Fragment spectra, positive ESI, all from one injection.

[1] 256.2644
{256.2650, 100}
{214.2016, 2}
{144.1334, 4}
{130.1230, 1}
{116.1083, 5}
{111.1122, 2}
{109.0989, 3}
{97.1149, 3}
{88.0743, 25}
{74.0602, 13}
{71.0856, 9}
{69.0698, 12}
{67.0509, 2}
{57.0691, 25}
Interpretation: Composition C16H34NO+; not identified further. Likely class: Fatty Acyls. A better scan would help confirm this. Confidence 0.97. Observed at 28.5 min.
Fragment ions: 57.0691 = C4H9+ (loss of C12H25NO); 69.0698 = C5H9+ (loss of C11H25NO); 71.0856 = C5H11+ (loss of C11H23NO); 74.0602 = C3H8NO+ (loss of C13H26); 130.1230 = C7H16NO+ (loss of C9H18); 256.2650 = precursor

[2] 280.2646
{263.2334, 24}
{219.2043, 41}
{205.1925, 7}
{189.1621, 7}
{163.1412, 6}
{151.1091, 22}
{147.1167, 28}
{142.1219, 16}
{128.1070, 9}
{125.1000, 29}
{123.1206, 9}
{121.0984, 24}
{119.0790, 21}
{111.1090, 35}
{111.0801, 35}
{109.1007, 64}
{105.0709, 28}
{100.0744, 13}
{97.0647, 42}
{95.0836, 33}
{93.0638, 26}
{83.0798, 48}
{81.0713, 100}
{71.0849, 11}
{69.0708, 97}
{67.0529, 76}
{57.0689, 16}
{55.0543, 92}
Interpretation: Ion C18H34NO+, likely [M+H]+ of C18H33NO; structure open. Confidence 0.90. Observed at 28.5 min.
Fragment ions: 55.0543 = C4H7+; 57.0689 = C4H9+; 67.0529 = C5H7+; 69.0708 = C5H9+; 71.0849 = C5H11+; 97.0647 = C6H9O+ (loss of C12H25N); 100.0744 = C5H10NO+ (loss of C13H24); 109.1007 = C8H13+ (loss of C10H21NO); 111.0801 = C7H11O+ (loss of C11H23N); 128.1070 = C7H14NO+ (loss of C11H20); 142.1219 = C8H16NO+ (loss of C10H18); 147.1167 = C11H15+ (loss of C7H19NO)

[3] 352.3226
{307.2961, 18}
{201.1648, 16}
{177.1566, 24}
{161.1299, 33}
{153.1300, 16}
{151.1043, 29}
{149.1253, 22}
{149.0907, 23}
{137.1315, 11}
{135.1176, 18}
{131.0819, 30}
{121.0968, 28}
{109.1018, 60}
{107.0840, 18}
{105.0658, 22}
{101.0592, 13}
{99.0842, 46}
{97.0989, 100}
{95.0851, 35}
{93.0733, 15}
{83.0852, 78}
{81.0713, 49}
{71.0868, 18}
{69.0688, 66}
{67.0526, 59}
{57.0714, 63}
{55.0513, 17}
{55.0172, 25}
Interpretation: Best ion formula, uncertain: C22H42NO2+. Some main peaks are unassigned, so the spectrum may be mixed. Observed at 28.6 min.

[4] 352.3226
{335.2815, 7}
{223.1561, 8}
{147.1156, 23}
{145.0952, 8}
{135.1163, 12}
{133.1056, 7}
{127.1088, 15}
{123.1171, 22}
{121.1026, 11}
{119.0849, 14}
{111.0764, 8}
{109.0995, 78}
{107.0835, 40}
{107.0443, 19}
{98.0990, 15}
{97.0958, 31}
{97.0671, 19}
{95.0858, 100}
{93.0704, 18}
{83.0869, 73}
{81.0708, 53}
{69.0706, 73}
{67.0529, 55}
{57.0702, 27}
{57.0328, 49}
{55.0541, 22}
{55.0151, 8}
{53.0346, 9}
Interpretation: Best ion formula, uncertain: C22H42NO2+. Confidence 0.86. Observed at 28.6 min.
Fragment ions: 55.0541 = C4H7+; 57.0328 = C3H5O+; 57.0702 = C4H9+; 67.0529 = C5H7+; 69.0706 = C5H9+; 81.0708 = C6H9+; 93.0704 = C7H9+; 95.0858 = C7H11+; 119.0849 = C9H11+; 123.1171 = C9H15+; 135.1163 = C10H15+; 147.1156 = C11H15+

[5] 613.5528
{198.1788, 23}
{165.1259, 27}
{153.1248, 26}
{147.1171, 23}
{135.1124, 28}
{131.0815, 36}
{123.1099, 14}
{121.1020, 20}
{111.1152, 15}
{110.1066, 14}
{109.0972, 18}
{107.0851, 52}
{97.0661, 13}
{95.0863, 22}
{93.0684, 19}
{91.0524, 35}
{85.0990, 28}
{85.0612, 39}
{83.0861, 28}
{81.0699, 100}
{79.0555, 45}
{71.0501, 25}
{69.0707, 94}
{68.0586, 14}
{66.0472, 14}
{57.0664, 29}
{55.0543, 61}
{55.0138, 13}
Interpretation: By mass alone: 147.1171 C11H15+, 121.1020 C9H13+, 107.0851 C8H11+, 95.0863 C7H11+, 83.0861 C6H11+, 81.0699 C6H9+, 71.0501 C4H7O+, 69.0707 C5H9+, 55.0543 C4H7+. Tentative formulas, best first: C36H73N2O5+, score 0.22. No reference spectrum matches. Observed at 28.7 min.

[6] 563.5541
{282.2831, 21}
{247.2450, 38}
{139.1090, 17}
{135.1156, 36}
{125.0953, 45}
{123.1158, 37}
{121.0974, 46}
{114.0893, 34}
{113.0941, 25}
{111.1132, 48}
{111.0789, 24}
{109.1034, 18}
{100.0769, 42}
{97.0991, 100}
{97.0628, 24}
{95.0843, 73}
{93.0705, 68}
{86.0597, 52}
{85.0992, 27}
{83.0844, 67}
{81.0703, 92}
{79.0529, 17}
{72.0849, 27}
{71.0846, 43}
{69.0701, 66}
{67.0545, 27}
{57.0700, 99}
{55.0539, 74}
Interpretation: Ion C36H71N2O2+, likely [M+NH4]+ of C36H67NO2; structure open. A better scan would help confirm this. Confidence 0.75. Observed at 28.7 min.
Fragment ions: 55.0539 = C4H7+; 57.0700 = C4H9+; 67.0545 = C5H7+; 69.0701 = C5H9+; 71.0846 = C5H11+; 79.0529 = C6H7+; 81.0703 = C6H9+; 83.0844 = C6H11+; 86.0597 = C4H8NO+; 93.0705 = C7H9+; 95.0843 = C7H11+; 121.0974 = C4H13N2O2+; 123.1158 = C9H15+; 125.0953 = C8H13O+; 135.1156 = C10H15+
Candidates for C36H67NO2 [M+NH4]+, with the chance of each: N-[(Z)-octadec-9-enoyl]octadec-9-enamide, CCCCCCCCC=CCCCCCCCC(=O)NC(=O)CCCCCCCC=CCCCCCCCC, p=0.16; none of these, p=0.84

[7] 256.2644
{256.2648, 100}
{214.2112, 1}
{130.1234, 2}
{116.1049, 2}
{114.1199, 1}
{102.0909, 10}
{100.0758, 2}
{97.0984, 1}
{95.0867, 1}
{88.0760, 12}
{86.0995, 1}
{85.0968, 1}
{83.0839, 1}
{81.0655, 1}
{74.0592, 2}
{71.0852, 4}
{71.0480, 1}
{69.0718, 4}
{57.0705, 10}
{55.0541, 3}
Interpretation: Likely Palmitamide, CCCCCCCCCCCCCCCC(N)=O or a close isomer (C16H33NO, [M+H]+). Confidence 0.88. Observed at 28.7 min.
Fragment ions: 55.0541 = C4H7+; 57.0705 = C4H9+ (loss of C12H25NO); 71.0480 = C4H7O+ (loss of C12H27N); 71.0852 = C5H11+ (loss of C11H23NO); 74.0592 = C3H8NO+ (loss of C13H26); 88.0760 = C4H10NO+ (loss of C12H24); 100.0758 = C5H10NO+ (loss of C11H24); 102.0909 = C5H12NO+ (loss of C11H22); 130.1234 = C7H16NO+ (loss of C9H18); 256.2648 = precursor
Candidates for C16H33NO [M+H]+, with the chance of each: Palmitamide, CCCCCCCCCCCCCCCC(N)=O, p=0.88; none of these, p=0.12

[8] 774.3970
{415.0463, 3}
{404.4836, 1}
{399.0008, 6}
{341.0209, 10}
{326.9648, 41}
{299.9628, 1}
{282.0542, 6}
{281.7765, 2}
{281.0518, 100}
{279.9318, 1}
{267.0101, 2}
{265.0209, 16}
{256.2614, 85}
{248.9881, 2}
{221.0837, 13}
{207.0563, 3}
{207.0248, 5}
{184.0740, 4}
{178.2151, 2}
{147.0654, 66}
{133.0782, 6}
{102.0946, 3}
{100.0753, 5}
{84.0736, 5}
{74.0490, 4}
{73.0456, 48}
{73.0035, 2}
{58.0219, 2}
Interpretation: Reads as siloxane background ion. Confidence 0.95. Observed at 28.8 min.

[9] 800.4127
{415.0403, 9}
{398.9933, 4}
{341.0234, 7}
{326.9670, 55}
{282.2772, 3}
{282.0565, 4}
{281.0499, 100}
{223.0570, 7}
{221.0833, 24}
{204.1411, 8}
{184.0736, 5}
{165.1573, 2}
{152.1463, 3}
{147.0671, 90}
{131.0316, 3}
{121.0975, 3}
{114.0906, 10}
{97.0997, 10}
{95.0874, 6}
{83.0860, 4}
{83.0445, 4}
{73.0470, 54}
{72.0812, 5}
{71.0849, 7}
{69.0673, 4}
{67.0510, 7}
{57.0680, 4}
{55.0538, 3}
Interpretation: Reads as siloxane background ion. Confidence 0.95. Observed at 28.8 min.

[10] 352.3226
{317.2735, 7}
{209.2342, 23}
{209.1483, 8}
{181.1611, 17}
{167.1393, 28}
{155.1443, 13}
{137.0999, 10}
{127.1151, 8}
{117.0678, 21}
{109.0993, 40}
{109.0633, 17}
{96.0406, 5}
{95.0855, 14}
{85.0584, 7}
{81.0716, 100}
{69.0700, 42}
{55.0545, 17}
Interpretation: Best ion formula, uncertain: C22H42NO2+. Some main peaks are unassigned, so the spectrum may be mixed. Observed at 28.8 min.

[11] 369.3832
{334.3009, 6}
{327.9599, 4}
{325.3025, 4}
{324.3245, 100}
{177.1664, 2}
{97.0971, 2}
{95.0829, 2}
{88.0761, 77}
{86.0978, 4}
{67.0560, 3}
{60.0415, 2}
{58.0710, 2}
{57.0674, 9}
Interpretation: Ion C23H49N2O+, likely [M+H]+ of C23H48N2O; structure open. Confidence 0.76. Observed at 28.9 min.
Fragment ions: 88.0761 = C4H10NO+; 324.3245 = C21H42NO+ (loss of C2H7N)
Candidates for C23H48N2O [M+H]+, with the chance of each: Stearamidopropyl dimethylamine, CCCCCCCCCCCCCCCCCC(=O)NCCCN(C)C, p=0.30; N-[3-(dimethylamino)propyl]-16-methylheptadecanamide, CC(C)CCCCCCCCCCCCCCC(=O)NCCCN(C)C, p=0.24; none of these, p=0.46

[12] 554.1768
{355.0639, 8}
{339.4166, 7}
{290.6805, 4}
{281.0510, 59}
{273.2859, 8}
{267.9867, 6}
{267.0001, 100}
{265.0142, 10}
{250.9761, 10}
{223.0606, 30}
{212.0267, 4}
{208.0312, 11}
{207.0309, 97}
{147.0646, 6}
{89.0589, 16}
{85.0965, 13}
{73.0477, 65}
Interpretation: Reads as siloxane background ion. Confidence 0.95. Observed at 28.9 min.

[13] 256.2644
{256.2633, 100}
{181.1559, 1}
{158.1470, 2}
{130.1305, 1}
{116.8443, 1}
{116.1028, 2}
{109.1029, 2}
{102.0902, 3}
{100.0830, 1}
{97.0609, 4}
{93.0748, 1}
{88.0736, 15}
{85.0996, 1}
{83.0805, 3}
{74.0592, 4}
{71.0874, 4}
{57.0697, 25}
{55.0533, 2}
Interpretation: Ion C16H34NO+, likely [M+H]+ of C16H33NO; structure open. A better scan would help confirm this. Confidence 0.87. Observed at 28.9 min.
Fragment ions: 55.0533 = C4H7+; 57.0697 = C4H9+ (loss of C12H25NO); 74.0592 = C3H8NO+ (loss of C13H26); 102.0902 = C5H12NO+ (loss of C11H22); 256.2633 = precursor
Candidates for C16H33NO [M+H]+, with the chance of each: Palmitamide, CCCCCCCCCCCCCCCC(N)=O, p=0.31; 4-Dodecylmorpholine, CCCCCCCCCCCCN1CCOCC1, p=0.04; none of these, p=0.65

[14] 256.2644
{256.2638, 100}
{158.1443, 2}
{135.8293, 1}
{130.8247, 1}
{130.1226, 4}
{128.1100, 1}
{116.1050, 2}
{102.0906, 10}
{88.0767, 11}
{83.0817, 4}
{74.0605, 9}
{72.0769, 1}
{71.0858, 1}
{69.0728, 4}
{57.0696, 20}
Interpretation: Likely Palmitamide, CCCCCCCCCCCCCCCC(N)=O or a close isomer (C16H33NO, [M+H]+). Confidence 0.85. Observed at 28.9 min.
Fragment ions: 57.0696 = C4H9+ (loss of C12H25NO); 71.0858 = C5H11+ (loss of C11H23NO); 74.0605 = C3H8NO+ (loss of C13H26); 88.0767 = C4H10NO+ (loss of C12H24); 102.0906 = C5H12NO+ (loss of C11H22); 130.1226 = C7H16NO+ (loss of C9H18); 256.2638 = precursor
Candidates for C16H33NO [M+H]+, with the chance of each: Palmitamide, CCCCCCCCCCCCCCCC(N)=O, p=0.85; none of these, p=0.15

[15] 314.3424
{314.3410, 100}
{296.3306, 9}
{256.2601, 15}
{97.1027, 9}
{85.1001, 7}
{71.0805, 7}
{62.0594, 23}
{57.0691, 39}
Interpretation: Ion C20H44NO+, likely [M+H]+ of C20H43NO; structure open. Confidence 0.88. Observed at 29.0 min.
Fragment ions: 57.0691 = C4H9+; 62.0594 = C2H8NO+; 85.1001 = C6H13+; 296.3306 = C20H42N+ (loss of H2O); 314.3410 = precursor
Candidates for C20H43NO [M+H]+, with the chance of each: 2-(octadecan-2-ylamino)ethanol, CCCCCCCCCCCCCCCCC(C)NCCO, p=0.13; none of these, p=0.87

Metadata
Instrument: 6530A Q-TOF LC/MS
Run type: blank
Project: Vibrio cholerae in planktonic and biofilm growth modes exposed to Ag nanoparticles
